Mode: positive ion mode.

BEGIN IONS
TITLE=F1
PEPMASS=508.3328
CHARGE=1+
73.0638 13 C4H9O+
107.0483 21 C7H7O+
138.0544 13
195.1198 15
209.1180 71 C12H17O3+
251.1624 100 C15H23O3+
281.1778 25
449.2638 17
490.4642 25
491.0605 14
END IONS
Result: Ion C28H46NO7+, likely [M+NH4]+ of C28H42O7; structure open. Likely class: Benzene and substituted derivatives. This scan alone may not settle the call. Retention 333 s.

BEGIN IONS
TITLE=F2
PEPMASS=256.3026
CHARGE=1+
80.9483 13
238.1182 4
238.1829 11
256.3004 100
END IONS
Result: Tentative composition C17H38N+. This scan alone may not settle the call. Retention 313 s.

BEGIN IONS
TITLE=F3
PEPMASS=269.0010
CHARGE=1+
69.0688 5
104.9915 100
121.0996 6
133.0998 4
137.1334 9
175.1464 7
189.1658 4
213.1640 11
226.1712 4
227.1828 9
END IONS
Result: No confident match or formula. Retention 306 s.

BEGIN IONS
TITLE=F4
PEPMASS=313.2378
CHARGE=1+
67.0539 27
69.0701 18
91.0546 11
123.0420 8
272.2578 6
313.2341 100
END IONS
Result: By mass alone: 91.0546 C7H7+, 69.0701 C5H9+, 67.0539 C5H7+. Commonly read as 91.0546 (benzyl or tropylium), though other structures fit. Candidate ion formulas, none certain: C18H33O4+ 0.13. Retention 295 s.

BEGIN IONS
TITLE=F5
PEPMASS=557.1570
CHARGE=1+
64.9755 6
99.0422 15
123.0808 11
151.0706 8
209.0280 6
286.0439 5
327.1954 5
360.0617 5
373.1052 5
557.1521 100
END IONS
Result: By mass alone: 123.0808 C8H11O+. Retention 328 s.

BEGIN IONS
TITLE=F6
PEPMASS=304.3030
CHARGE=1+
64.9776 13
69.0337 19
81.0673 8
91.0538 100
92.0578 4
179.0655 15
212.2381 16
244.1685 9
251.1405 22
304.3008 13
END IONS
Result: Candidate ion formulas, none certain: C21H38N+ 0.53. Assuming C21H38N+: peaks explained: 212.2381 C14H30N+, 91.0538 C7H7+. Retention 286 s.

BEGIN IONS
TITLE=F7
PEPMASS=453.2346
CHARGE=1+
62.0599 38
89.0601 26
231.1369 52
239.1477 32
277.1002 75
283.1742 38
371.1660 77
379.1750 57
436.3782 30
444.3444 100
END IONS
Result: By mass alone: 89.0601 C4H9O2+, 62.0599 C2H8NO+. Commonly read as 89.0601 (polyethylene glycol unit), though other structures fit. Retention 319 s.

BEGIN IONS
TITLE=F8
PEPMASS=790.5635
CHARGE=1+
86.0948 6
171.1167 9 C13H15+
184.0724 100 C5H15NO4P+
580.0972 10
605.5522 6 C39H73O4+
649.5168 31 C36H74O7P+
719.4691 7
778.5405 10
779.5254 7
790.5686 37
END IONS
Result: A weak lead: PC 34:2;O2, C42H80NO10P, [M+H]+. Retention 368 s.

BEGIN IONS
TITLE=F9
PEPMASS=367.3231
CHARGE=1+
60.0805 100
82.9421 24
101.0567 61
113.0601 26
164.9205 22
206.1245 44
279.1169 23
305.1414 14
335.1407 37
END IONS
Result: By mass alone: 113.0601 C6H9O2+, 60.0805 C3H10N+. Retention 310 s.

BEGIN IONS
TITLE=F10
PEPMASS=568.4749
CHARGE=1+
207.0773 3
311.2589 4 C19H35O3+
359.1828 2
568.4682 100 precursor
END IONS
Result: Tentative composition C35H63NNaO3+. This ion alone may not settle the call. Retention 360 s.

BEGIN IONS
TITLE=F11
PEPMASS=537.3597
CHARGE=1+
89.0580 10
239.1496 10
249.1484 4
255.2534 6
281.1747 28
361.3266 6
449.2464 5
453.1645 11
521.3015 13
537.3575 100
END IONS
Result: Tentative composition C29H54KO6+. This ion alone may not settle the call. Retention 351 s.

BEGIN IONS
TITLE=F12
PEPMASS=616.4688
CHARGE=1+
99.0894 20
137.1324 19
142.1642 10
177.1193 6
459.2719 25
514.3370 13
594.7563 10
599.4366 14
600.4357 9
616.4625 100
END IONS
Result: Neutral losses: NH3 to 599.4366. By mass alone: 137.1324 C10H17+. Retention 361 s.

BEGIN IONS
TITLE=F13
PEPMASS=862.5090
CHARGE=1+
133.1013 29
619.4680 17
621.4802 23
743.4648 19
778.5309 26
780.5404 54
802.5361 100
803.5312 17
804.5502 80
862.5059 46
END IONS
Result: By mass alone: 133.1013 C10H13+. Retention 364 s.

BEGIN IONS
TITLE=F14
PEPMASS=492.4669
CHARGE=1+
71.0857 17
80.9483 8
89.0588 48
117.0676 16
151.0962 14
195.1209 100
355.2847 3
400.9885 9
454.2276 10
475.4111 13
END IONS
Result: By mass alone: 89.0588 C4H9O2+, 71.0857 C5H11+. Commonly read as 89.0588 (polyethylene glycol unit), though other structures fit. Retention 336 s.

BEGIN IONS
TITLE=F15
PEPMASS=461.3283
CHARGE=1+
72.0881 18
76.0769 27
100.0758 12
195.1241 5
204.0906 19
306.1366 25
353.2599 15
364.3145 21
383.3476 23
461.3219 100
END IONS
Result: Tentative composition C26H46NaO5+. This ion alone may not settle the call. Retention 255 s.

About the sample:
MS platform: 6560 Q-TOF LC/MS
Study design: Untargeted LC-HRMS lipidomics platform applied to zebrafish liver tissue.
This injection: run type: pooled QC
Data set: Lipidomics of zebrafish liver tissues
Keywords: lipidomics
